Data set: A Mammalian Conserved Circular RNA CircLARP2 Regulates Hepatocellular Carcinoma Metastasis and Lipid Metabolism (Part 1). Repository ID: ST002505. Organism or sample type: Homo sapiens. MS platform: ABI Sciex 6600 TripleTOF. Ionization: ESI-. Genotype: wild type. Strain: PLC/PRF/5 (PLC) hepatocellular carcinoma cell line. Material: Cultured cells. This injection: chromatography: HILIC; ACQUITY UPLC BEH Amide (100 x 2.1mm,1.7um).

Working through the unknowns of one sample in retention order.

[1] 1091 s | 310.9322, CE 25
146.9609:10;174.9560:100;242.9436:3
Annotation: Reads as inorganic or metal-containing ion.

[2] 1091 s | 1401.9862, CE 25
78.9584:83 O3P-;144.8898:43;152.9954:100 C3H6O5P-;164.0004:42;234.1871:52;253.2172:98 C16H29O2-;255.2352:50;281.2503:78 C18H33O2-;346.6829:49;493.0017:45;601.0165:48
Annotation: Best ion formula, uncertain: C77H143O17P2-.

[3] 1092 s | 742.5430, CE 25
81.9164:10;153.8379:10;253.2171:11 C16H29O2-;281.2498:100 C18H33O2-;337.3188:10;344.6842:10;432.1590:9;448.3142:9;515.7211:11;623.0655:10
Annotation: Likely formula C41H78NO8P ([M-H]-, ion C41H77NO8P-). Likely class: Glycerophospholipids.

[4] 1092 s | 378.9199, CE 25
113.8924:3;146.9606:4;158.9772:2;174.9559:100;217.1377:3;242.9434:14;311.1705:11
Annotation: Reads as inorganic or metal-containing ion.

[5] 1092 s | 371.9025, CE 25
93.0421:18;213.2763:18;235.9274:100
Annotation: Reads as inorganic or metal-containing ion. A better scan would help confirm this.

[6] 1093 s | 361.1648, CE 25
89.0237:23;112.9851:15 C2H2NaO4-;153.0238:12;157.0116:97 C4H6NaO5-;198.1046:14;216.9913:13;221.1554:62 C14H21O2- (C4H5NaO4 lost);231.0892:12;236.1058:100 C13H16O4-•;244.1315:15;293.1773:60 C17H25O4- (CHNaO2 lost);361.1659:25 precursor
Annotation: Likely formula C17H26O4 ([M-H+HCOONa]-, ion C18H26NaO6-). Another ion of the same compound would help confirm this.

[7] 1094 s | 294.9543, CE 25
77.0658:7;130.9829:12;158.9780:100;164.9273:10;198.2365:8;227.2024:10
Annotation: Reads as inorganic or metal-containing ion.

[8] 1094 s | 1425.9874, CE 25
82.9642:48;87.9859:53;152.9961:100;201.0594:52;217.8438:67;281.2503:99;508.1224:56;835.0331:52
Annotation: Tentatively the lipid CL 70:5 (C79H144O17P2, [M-H]-).

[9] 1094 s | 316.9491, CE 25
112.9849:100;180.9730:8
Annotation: Likely salt cluster ion: C5HO6F6Na2-.

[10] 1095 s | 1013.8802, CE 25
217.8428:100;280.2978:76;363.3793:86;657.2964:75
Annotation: Best ion formula, uncertain: C64H117O8-. Much of the strong signal is not assigned to this ion.

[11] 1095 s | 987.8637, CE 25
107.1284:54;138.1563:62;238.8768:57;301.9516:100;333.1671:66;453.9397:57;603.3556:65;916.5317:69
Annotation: Best ion formula, uncertain: C62H115O8-. Much of the strong signal is not assigned to this ion.

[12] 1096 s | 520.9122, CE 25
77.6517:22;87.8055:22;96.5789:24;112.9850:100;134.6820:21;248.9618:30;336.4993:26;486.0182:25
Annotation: Reads as inorganic or metal-containing ion. A better scan would help confirm this.

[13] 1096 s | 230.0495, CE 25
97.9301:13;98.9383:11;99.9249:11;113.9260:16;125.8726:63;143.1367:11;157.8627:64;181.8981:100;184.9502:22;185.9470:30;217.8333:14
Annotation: Reads as inorganic or metal-containing ion. The spectrum may be mixed.

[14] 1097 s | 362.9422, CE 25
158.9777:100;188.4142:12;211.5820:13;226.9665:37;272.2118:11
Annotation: Reads as inorganic or metal-containing ion. A better scan would help confirm this.

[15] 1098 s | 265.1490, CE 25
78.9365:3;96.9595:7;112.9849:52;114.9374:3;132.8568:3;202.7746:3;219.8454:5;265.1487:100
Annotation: Best ion formula, uncertain: C12H25O4S-.

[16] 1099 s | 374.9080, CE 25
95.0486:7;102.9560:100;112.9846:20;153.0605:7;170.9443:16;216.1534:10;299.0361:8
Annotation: Likely salt cluster ion: C5H5O10ClNa5-.

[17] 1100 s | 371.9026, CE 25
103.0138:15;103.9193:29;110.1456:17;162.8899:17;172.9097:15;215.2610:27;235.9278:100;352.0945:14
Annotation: Reads as inorganic or metal-containing ion. A better scan would help confirm this.

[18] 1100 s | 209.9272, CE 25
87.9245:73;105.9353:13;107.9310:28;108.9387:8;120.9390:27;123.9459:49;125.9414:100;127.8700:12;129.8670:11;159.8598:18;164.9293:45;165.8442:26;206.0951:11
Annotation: Reads as inorganic or metal-containing ion.

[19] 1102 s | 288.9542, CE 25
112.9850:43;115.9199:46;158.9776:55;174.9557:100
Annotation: Reads as inorganic or metal-containing ion.

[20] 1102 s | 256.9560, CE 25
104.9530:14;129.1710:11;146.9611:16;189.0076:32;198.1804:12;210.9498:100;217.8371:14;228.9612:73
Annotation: Reads as inorganic or metal-containing ion.

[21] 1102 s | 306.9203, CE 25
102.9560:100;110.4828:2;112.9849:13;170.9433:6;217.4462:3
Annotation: Reads as inorganic or metal-containing ion.

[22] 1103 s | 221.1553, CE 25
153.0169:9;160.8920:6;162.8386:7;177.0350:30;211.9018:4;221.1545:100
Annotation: Composition C14H21O2-; not identified further. May be an in-source fragment. The spectrum may be mixed.

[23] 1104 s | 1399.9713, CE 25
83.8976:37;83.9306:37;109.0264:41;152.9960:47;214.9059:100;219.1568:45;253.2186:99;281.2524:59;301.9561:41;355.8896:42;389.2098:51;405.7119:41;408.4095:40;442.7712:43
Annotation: Best ion formula, uncertain: C77H141O17P2-. Much of the strong signal is not assigned to this ion.

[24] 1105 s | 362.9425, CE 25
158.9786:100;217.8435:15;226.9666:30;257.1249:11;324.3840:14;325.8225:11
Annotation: Reads as inorganic or metal-containing ion. A better scan would help confirm this.

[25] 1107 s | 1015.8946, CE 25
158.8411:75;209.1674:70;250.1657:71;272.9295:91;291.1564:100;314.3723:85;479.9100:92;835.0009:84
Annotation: Best ion formula, uncertain: C64H119O8-. Much of the strong signal is not assigned to this ion.
